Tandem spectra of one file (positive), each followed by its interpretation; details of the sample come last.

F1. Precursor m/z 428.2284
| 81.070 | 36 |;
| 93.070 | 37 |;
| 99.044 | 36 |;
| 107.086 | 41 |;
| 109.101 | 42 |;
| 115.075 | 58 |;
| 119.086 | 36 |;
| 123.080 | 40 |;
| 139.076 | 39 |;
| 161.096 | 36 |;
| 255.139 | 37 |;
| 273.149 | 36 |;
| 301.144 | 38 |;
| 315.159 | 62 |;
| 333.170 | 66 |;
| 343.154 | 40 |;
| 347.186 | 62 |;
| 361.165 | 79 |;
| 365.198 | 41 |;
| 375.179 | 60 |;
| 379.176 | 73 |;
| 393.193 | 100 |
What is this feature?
Ion C21H34NO8+, likely [M+NH4]+ of C21H30O8; structure open. Retention time: 468 s.
Peaks: 81.070 C6H9+ | 93.070 C7H9+ | 99.044 C5H7O2+ | 107.086 C8H11+ | 109.101 C8H13+ | 115.075 C6H11O2+ | 119.086 C9H11+ | 123.080 C8H11O+ | 139.076 C8H11O2+ | 161.096 C11H13O+ | 301.144 C18H21O4+ | 315.159 C19H23O4+ | 333.170 C19H25O5+ (C2H9NO3 lost) | 343.154 C20H23O5+ (CH11NO3 lost) | 347.186 C20H27O5+ (CH7NO3 lost) | 361.165 C20H25O6+ (CH9NO2 lost) | 379.176 C20H27O7+ (CH7NO lost)

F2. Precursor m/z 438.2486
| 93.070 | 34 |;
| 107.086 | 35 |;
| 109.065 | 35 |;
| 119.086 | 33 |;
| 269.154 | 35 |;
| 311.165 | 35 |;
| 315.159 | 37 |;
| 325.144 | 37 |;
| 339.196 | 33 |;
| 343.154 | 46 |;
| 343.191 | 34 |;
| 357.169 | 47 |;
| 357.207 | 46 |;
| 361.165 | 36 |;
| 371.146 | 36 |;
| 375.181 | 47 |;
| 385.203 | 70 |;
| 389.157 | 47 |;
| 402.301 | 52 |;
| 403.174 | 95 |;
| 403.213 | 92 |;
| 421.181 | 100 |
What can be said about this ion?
Ion C23H36NO7+, likely [M+NH4]+ of C23H32O7; structure open. Retention time: 470 s.
Peaks: 93.070 C7H9+ | 107.086 C8H11+ | 109.065 C7H9O+ | 119.086 C9H11+ | 311.165 C20H23O3+ | 325.144 C20H21O4+ | 339.196 C22H27O3+ (CH9NO4 lost) | 343.154 C20H23O5+ (C3H13NO2 lost) | 343.191 C21H27O4+ (C2H9NO3 lost) | 357.169 C21H25O5+ (C2H11NO2 lost) | 357.207 C22H29O4+ (CH7NO3 lost) | 361.165 C20H25O6+ (C3H11NO lost) | 375.181 C21H27O6+ (C2H9NO lost) | 403.213 C23H31O6+ (H2O + NH3 lost)

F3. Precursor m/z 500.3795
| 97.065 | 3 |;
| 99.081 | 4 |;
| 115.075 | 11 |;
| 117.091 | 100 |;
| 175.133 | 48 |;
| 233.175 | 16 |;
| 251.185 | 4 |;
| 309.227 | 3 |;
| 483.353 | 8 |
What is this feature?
Likely PPG (8), CC(O)COC(C)COC(C)COC(C)COC(C)COC(C)COC(C)COC(C)CO (C24H50O9, [M+NH4]+). Likely class: Organooxygen compounds. Retention time: 470 s.
Possible structures for C24H50O9 [M+NH4]+ (probability): PPG (8), CC(O)COC(C)COC(C)COC(C)COC(C)COC(C)COC(C)COC(C)CO (0.75) | OCCCOCCCOCCCOCCCOCCCOCCCOCCCOCCCO (0.05) | CC(O)COC(C)COC(C)COC(C)COCC(C)OCC(C)OCC(C)OCC(C)O (0.04) | other (0.16)
Peaks: 99.081 C6H11O+ | 115.075 C6H11O2+ | 117.091 C6H13O2+ | 175.133 C9H19O3+ | 233.175 C12H25O4+ | 251.185 C12H27O5+ | 483.353 C24H51O9+ (NH3 lost)

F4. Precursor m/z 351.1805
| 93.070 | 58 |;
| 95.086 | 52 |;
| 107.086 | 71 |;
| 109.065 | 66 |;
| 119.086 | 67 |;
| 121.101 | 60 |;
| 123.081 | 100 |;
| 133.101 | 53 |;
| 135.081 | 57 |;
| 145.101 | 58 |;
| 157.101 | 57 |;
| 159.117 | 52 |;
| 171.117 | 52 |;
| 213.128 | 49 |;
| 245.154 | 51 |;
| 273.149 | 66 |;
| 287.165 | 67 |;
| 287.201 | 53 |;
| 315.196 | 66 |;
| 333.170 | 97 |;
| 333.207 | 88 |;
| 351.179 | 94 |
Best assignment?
Ion C19H27O6+, likely [M+H]+ of C19H26O6; structure open. Retention time: 472 s.
Peaks: 93.070 C7H9+ | 95.086 C7H11+ | 107.086 C8H11+ | 109.065 C7H9O+ | 119.086 C9H11+ | 121.101 C9H13+ | 123.081 C8H11O+ | 133.101 C10H13+ | 135.081 C9H11O+ | 145.101 C11H13+ | 157.101 C12H13+ | 159.117 C12H15+ | 171.117 C13H15+ | 213.128 C15H17O+ | 245.154 C16H21O2+ | 273.149 C17H21O3+ (C2H6O3 lost) | 287.165 C18H23O3+ (CH2O2 + H2O lost) | 333.170 C19H25O5+ (H2O lost) | 351.179 precursor

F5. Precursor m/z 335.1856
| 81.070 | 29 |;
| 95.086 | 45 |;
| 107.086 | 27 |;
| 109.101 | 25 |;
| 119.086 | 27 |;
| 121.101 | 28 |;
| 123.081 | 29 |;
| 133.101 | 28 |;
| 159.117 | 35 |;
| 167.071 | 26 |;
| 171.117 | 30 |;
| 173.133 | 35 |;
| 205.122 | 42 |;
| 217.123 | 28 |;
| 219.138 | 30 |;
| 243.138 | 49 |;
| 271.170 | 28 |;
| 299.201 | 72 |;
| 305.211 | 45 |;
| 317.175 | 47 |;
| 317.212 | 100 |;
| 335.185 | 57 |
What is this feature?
Composition C19H27O5+; not identified further. Retention time: 474 s.
Peaks: 81.070 C6H9+ | 95.086 C7H11+ | 107.086 C8H11+ | 109.101 C8H13+ | 119.086 C9H11+ | 121.101 C9H13+ | 123.081 C8H11O+ | 133.101 C10H13+ | 159.117 C12H15+ | 167.071 C9H11O3+ | 171.117 C13H15+ | 173.133 C13H17+ | 205.122 C13H17O2+ | 217.123 C14H17O2+ | 219.138 C14H19O2+ | 243.138 C16H19O2+ (C3H8O3 lost) | 271.170 C18H23O2+ (CH2O2 + H2O lost) | 317.175 C19H25O4+ (H2O lost) | 335.185 precursor

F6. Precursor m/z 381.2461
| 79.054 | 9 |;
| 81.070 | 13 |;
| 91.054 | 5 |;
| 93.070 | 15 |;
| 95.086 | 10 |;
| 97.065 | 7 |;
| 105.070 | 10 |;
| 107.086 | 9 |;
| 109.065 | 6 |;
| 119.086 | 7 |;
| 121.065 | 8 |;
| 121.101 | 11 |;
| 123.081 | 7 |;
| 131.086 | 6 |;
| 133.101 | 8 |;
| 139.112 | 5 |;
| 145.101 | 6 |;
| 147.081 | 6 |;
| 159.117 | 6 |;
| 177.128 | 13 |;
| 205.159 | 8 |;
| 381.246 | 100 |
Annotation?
Candidate ion formulas, none certain: C22H37O3S+, score 0.56. If C22H37O3S+: main product ions: 205.159 C14H21O+, 177.128 C12H17O+, 159.117 C12H15+, 147.081 C10H11O+, 145.101 C11H13+, 139.112 C9H15O+, 133.101 C10H13+, 131.086 C10H11+, 123.081 C8H11O+, 121.101 C9H13+, 121.065 C8H9O+, 119.086 C9H11+, 109.065 C7H9O+, 107.086 C8H11+, 105.070 C8H9+, 97.065 C6H9O+, 95.086 C7H11+, 93.070 C7H9+, 91.054 C7H7+, 81.070 C6H9+, 79.054 C6H7+. Retention time: 478 s.

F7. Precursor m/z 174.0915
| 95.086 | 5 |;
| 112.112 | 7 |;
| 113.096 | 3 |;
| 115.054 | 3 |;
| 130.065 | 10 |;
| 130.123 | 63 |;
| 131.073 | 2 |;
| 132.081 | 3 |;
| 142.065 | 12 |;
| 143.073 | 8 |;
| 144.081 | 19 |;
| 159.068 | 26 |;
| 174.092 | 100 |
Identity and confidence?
Ion C11H12NO+, likely [M+H]+ of C11H11NO; structure open. Retention time: 478 s.
Possible structures for C11H11NO [M+H]+ (probability): 3-methoxy-2H-naphthalen-1-imine, COC1=Cc2ccccc2C(=N)C1 (0.04) | 6-methoxy-1H-1-benzazepine, COc1cccc2c1C=CC=CN2 (0.04) | 4-methoxynaphthalen-2-amine, COc1cc(N)cc2ccccc12 (0.03) | other (0.89)
Peaks: 115.054 C9H7+ (C2H5NO lost) | 130.065 C9H8N+ (C2H4O lost) | 132.081 C9H10N+ (C2H2O lost) | 142.065 C10H8N+ (CH4O lost) | 143.073 C10H9N+• | 144.081 C10H10N+ (CH2O lost) | 159.068 C10H9NO+• | 174.092 precursor

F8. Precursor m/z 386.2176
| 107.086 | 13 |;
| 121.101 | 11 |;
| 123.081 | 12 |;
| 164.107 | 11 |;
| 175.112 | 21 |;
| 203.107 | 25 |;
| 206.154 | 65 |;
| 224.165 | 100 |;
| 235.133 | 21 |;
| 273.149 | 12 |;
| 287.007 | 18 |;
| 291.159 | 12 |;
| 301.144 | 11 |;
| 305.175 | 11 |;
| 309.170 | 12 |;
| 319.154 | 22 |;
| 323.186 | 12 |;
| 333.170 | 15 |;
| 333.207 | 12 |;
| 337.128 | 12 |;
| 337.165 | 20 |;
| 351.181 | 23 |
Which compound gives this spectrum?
Ion C19H32NO7+, likely [M+H]+ of C19H31NO7; structure open. Retention time: 482 s.
Peaks: 107.086 C8H11+ | 121.101 C9H13+ | 123.081 C8H11O+ | 164.107 C10H14NO+ | 175.112 C12H15O+ | 203.107 C13H15O2+ | 206.154 C13H20NO+ | 224.165 C13H22NO2+ | 235.133 C14H19O3+ | 273.149 C17H21O3+ | 291.159 C17H23O4+ (C2H9NO3 lost) | 301.144 C18H21O4+ (CH11NO3 lost) | 305.175 C18H25O4+ (CH7NO3 lost) | 309.170 C17H25O5+ (C2H7NO2 lost) | 319.154 C18H23O5+ (CH9NO2 lost) | 323.186 C18H27O5+ (CH5NO2 lost) | 333.170 C19H25O5+ (2 H2O + NH3 lost) | 337.165 C18H25O6+ (CH7NO lost) | 351.181 C19H27O6+ (H2O + NH3 lost)

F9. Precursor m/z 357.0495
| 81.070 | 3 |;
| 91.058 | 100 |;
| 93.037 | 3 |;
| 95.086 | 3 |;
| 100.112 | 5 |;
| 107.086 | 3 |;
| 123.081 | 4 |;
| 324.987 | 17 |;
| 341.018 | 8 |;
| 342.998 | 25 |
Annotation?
Candidate ion formulas, none certain: C15H18ClN2O2S2+, score 0.80. If right, neutral C15H17ClN2O2S2, [M+H]+. If C15H18ClN2O2S2+: peaks explained: 341.018 C14H14ClN2O2S2+, 100.112 C6H14N+, 91.058 C4H11S+. Retention time: 483 s.

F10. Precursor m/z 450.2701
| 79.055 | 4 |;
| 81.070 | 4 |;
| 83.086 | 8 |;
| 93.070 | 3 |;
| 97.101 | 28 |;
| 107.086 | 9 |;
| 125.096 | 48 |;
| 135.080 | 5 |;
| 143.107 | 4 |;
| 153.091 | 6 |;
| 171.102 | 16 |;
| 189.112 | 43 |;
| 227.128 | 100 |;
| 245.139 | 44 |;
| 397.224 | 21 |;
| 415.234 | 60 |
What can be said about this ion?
Best ion formula, uncertain: C21H40NO9+. Retention time: 485 s.
Peaks: 83.086 C6H11+ | 97.101 C7H13+ | 107.086 C8H11+ | 125.096 C8H13O+ | 135.080 C9H11O+ | 153.091 C9H13O2+ | 171.102 C9H15O3+ | 189.112 C9H17O4+ | 227.128 C12H19O4+ | 245.139 C12H21O5+ | 397.224 C21H33O7+ (2 H2O + NH3 lost) | 415.234 C21H35O8+ (H2O + NH3 lost)

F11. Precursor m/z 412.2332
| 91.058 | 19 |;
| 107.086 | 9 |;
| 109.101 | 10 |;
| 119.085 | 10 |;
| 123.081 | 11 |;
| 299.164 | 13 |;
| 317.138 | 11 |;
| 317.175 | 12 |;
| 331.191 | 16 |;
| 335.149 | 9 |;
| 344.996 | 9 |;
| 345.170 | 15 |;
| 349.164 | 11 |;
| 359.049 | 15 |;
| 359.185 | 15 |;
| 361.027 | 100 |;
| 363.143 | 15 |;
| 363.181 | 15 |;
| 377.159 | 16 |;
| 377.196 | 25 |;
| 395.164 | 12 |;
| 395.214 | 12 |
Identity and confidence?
Ion C21H34NO7+, likely [M+NH4]+ of C21H30O7; structure open. Some main peaks are unassigned, so the spectrum may be mixed. Retention time: 485 s.

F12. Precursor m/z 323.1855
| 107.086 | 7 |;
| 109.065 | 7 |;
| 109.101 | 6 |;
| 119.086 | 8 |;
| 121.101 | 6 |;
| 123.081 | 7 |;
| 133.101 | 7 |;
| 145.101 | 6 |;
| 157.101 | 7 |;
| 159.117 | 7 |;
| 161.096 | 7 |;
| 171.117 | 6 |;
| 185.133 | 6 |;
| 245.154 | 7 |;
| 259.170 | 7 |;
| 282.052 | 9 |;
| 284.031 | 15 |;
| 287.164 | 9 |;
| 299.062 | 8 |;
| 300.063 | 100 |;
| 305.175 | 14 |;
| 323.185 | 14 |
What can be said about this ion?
Ion C18H27O5+, likely [M+H]+ of C18H26O5; structure open. Some main peaks are unassigned, so the spectrum may be mixed. Retention time: 485 s.

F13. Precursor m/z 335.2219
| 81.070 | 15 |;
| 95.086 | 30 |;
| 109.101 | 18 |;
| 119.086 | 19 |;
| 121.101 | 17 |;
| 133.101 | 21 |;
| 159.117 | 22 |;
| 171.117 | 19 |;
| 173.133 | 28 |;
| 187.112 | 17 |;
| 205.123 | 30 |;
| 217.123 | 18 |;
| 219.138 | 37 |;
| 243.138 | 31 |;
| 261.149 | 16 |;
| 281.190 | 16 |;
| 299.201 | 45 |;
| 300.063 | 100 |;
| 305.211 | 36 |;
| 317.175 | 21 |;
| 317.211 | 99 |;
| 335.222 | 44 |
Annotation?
Composition C20H31O4+; not identified further. Retention time: 486 s.
Peaks: 81.070 C6H9+ | 95.086 C7H11+ | 109.101 C8H13+ | 119.086 C9H11+ | 121.101 C9H13+ | 133.101 C10H13+ | 159.117 C12H15+ | 171.117 C13H15+ | 173.133 C13H17+ | 187.112 C13H15O+ | 205.123 C13H17O2+ | 217.123 C14H17O2+ | 219.138 C14H19O2+ | 261.149 C16H21O3+ (C4H10O lost) | 281.190 C20H25O+ (3 H2O lost) | 299.201 C20H27O2+ (2 H2O lost) | 305.211 C19H29O3+ (CH2O lost) | 317.211 C20H29O3+ (H2O lost) | 335.222 precursor

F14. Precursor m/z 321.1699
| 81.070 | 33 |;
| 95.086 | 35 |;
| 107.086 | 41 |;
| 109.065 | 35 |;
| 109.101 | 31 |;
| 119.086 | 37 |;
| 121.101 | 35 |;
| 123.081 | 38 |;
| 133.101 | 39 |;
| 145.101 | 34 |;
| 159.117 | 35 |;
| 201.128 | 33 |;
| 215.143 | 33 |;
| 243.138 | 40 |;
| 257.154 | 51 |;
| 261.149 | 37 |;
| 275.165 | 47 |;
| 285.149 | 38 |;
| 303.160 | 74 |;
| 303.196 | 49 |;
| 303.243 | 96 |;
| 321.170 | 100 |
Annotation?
Ion C18H25O5+, likely [M+H]+ of C18H24O5; structure open. Retention time: 487 s.
Peaks: 81.070 C6H9+ | 95.086 C7H11+ | 107.086 C8H11+ | 109.065 C7H9O+ | 109.101 C8H13+ | 119.086 C9H11+ | 121.101 C9H13+ | 123.081 C8H11O+ | 133.101 C10H13+ | 145.101 C11H13+ | 159.117 C12H15+ | 201.128 C14H17O+ | 215.143 C15H19O+ | 243.138 C16H19O2+ (C2H6O3 lost) | 257.154 C17H21O2+ (CH2O2 + H2O lost) | 261.149 C16H21O3+ (C2H4O2 lost) | 275.165 C17H23O3+ (CH2O2 lost) | 285.149 C18H21O3+ (2 H2O lost) | 303.160 C18H23O4+ (H2O lost) | 321.170 precursor

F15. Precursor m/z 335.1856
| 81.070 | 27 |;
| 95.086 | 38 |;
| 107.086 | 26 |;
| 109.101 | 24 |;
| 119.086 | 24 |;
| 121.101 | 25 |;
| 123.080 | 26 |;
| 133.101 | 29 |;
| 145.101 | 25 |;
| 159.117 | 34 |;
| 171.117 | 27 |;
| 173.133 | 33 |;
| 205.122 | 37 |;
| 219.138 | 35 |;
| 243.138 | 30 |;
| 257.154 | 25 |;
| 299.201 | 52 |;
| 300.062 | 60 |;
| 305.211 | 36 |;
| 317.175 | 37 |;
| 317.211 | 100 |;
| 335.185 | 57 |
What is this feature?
Composition C19H27O5+; not identified further. Retention time: 487 s.
Peaks: 81.070 C6H9+ | 95.086 C7H11+ | 107.086 C8H11+ | 109.101 C8H13+ | 119.086 C9H11+ | 121.101 C9H13+ | 123.080 C8H11O+ | 133.101 C10H13+ | 145.101 C11H13+ | 159.117 C12H15+ | 171.117 C13H15+ | 173.133 C13H17+ | 205.122 C13H17O2+ | 219.138 C14H19O2+ | 243.138 C16H19O2+ (C3H8O3 lost) | 257.154 C17H21O2+ (C2H6O3 lost) | 317.175 C19H25O4+ (H2O lost) | 335.185 precursor

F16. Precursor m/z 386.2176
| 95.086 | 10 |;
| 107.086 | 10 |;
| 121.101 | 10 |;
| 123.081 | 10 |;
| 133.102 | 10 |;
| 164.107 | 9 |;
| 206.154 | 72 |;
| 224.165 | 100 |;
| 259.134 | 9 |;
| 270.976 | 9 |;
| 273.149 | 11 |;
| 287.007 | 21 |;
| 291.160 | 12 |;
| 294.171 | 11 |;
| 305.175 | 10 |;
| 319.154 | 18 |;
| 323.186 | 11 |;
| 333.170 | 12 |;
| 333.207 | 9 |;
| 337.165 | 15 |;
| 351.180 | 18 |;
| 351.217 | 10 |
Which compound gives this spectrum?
Ion C19H32NO7+, likely [M+H]+ of C19H31NO7; structure open. Retention time: 488 s.
Peaks: 95.086 C7H11+ | 107.086 C8H11+ | 121.101 C9H13+ | 123.081 C8H11O+ | 133.102 C10H13+ | 164.107 C10H14NO+ | 206.154 C13H20NO+ | 224.165 C13H22NO2+ | 259.134 C16H19O3+ | 273.149 C17H21O3+ | 291.160 C17H23O4+ (C2H9NO3 lost) | 294.171 C16H24NO4+ (C3H8O3 lost) | 305.175 C18H25O4+ (CH7NO3 lost) | 319.154 C18H23O5+ (CH9NO2 lost) | 323.186 C18H27O5+ (CH5NO2 lost) | 333.170 C19H25O5+ (2 H2O + NH3 lost) | 337.165 C18H25O6+ (CH7NO lost) | 351.180 C19H27O6+ (H2O + NH3 lost)

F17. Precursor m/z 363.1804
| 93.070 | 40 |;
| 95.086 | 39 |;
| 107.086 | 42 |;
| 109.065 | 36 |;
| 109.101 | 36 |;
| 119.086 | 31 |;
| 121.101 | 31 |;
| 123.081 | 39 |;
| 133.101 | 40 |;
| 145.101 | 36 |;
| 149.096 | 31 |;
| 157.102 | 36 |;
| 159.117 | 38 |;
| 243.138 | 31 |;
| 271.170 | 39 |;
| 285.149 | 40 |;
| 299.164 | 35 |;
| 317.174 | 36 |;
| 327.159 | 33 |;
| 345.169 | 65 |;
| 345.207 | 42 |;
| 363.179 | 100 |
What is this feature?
Ion C20H27O6+, likely [M+H]+ of C20H26O6; structure open. Retention time: 491 s.
Peaks: 93.070 C7H9+ | 95.086 C7H11+ | 107.086 C8H11+ | 109.065 C7H9O+ | 109.101 C8H13+ | 119.086 C9H11+ | 121.101 C9H13+ | 123.081 C8H11O+ | 133.101 C10H13+ | 145.101 C11H13+ | 149.096 C10H13O+ | 157.102 C12H13+ | 159.117 C12H15+ | 243.138 C16H19O2+ | 271.170 C18H23O2+ (C2H4O4 lost) | 285.149 C18H21O3+ (C2H6O3 lost) | 299.164 C19H23O3+ (CH2O2 + H2O lost) | 317.174 C19H25O4+ (CH2O2 lost) | 327.159 C20H23O4+ (2 H2O lost) | 345.169 C20H25O5+ (H2O lost) | 363.179 precursor

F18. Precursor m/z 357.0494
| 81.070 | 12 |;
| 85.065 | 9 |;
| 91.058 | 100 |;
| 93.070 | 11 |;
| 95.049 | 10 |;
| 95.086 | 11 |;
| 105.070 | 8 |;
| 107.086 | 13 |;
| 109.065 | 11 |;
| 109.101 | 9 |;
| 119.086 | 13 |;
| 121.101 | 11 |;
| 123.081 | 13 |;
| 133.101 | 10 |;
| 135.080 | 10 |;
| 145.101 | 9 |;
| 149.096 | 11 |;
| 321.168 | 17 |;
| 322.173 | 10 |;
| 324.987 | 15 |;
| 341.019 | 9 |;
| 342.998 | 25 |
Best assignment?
Candidate ion formulas, none certain: C15H18ClN2O2S2+, score 0.16. By mass alone: 149.096 C10H13O+, 145.101 C11H13+, 135.080 C9H11O+, 133.101 C10H13+, 123.081 C8H11O+, 121.101 C9H13+, 119.086 C9H11+, 109.101 C8H13+, 109.065 C7H9O+, 107.086 C8H11+, 105.070 C8H9+, 95.086 C7H11+, 95.049 C6H7O+, 93.070 C7H9+, 85.065 C5H9O+, 81.070 C6H9+. Retention time: 494 s.

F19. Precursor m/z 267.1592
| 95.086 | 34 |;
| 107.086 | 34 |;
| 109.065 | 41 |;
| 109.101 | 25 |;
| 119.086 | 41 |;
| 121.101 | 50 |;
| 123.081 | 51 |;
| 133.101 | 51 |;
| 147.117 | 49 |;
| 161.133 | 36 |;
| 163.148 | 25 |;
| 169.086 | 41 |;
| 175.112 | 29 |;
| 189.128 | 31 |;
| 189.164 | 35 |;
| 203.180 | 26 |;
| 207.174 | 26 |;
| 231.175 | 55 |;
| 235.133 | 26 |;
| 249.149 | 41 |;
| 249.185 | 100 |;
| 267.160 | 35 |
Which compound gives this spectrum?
Composition C15H23O4+; not identified further. Retention time: 497 s.
Peaks: 95.086 C7H11+ | 107.086 C8H11+ | 109.065 C7H9O+ | 109.101 C8H13+ | 119.086 C9H11+ | 121.101 C9H13+ | 123.081 C8H11O+ | 133.101 C10H13+ | 147.117 C11H15+ | 161.133 C12H17+ | 163.148 C12H19+ | 169.086 C9H13O3+ (C6H10O lost) | 175.112 C12H15O+ (C3H8O3 lost) | 189.128 C13H17O+ (C2H6O3 lost) | 189.164 C14H21+ (CH2O4 lost) | 235.133 C14H19O3+ (CH4O lost) | 249.149 C15H21O3+ (H2O lost) | 267.160 precursor

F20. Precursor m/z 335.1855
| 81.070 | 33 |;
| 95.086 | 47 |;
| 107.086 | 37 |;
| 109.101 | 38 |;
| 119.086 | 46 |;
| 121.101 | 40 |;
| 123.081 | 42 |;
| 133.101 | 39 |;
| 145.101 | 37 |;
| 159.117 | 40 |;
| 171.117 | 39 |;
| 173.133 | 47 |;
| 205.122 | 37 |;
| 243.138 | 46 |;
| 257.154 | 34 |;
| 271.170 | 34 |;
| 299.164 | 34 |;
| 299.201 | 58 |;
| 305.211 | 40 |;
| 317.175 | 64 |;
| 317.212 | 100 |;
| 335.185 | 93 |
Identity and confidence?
Composition C19H27O5+; not identified further. Retention time: 498 s.
Peaks: 81.070 C6H9+ | 95.086 C7H11+ | 107.086 C8H11+ | 109.101 C8H13+ | 119.086 C9H11+ | 121.101 C9H13+ | 123.081 C8H11O+ | 133.101 C10H13+ | 145.101 C11H13+ | 159.117 C12H15+ | 171.117 C13H15+ | 173.133 C13H17+ | 205.122 C13H17O2+ | 243.138 C16H19O2+ (C3H8O3 lost) | 257.154 C17H21O2+ (C2H6O3 lost) | 271.170 C18H23O2+ (CH2O2 + H2O lost) | 299.164 C19H23O3+ (2 H2O lost) | 317.175 C19H25O4+ (H2O lost) | 335.185 precursor

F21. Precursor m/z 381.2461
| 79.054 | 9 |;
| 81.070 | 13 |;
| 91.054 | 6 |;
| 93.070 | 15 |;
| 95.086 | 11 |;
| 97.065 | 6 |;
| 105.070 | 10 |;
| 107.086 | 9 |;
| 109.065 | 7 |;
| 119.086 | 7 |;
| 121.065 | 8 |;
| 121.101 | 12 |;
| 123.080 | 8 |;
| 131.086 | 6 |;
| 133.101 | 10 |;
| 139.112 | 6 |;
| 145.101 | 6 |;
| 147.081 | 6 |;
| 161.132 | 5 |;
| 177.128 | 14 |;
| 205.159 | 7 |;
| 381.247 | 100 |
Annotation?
Candidate ion formulas, none certain: C22H37O3S+, score 0.56. If C22H37O3S+: fragments: 205.159 C14H21O+, 177.128 C12H17O+, 161.132 C12H17+, 147.081 C10H11O+, 145.101 C11H13+, 139.112 C9H15O+, 133.101 C10H13+, 131.086 C10H11+, 123.080 C8H11O+, 121.101 C9H13+, 121.065 C8H9O+, 119.086 C9H11+, 109.065 C7H9O+, 107.086 C8H11+, 105.070 C8H9+, 97.065 C6H9O+, 95.086 C7H11+, 93.070 C7H9+, 91.054 C7H7+, 81.070 C6H9+, 79.054 C6H7+. Retention time: 499 s.

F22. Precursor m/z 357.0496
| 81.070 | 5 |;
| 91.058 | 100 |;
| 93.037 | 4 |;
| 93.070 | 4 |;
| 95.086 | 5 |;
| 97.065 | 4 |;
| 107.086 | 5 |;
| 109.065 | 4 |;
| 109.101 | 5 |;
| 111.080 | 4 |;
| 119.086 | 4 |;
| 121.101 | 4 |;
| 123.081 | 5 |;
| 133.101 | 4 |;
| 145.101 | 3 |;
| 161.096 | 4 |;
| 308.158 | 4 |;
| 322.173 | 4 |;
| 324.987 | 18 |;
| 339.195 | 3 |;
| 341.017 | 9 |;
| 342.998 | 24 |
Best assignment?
Candidate ion formulas, none certain: C15H18ClN2O2S2+, score 0.12. By mass alone: 123.081 C8H11O+, 107.086 C8H11+, 95.086 C7H11+. Retention time: 500 s.

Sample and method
Source given for the study: environmental samples
Instrument: Q Exactive
Study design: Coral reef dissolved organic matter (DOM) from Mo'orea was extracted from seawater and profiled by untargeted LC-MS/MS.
Material: seawater DOM (PPL extract)
Method: Q Exactive LC-MS/MS, PPL extract
Setting: coral reef, Mo'orea
Title: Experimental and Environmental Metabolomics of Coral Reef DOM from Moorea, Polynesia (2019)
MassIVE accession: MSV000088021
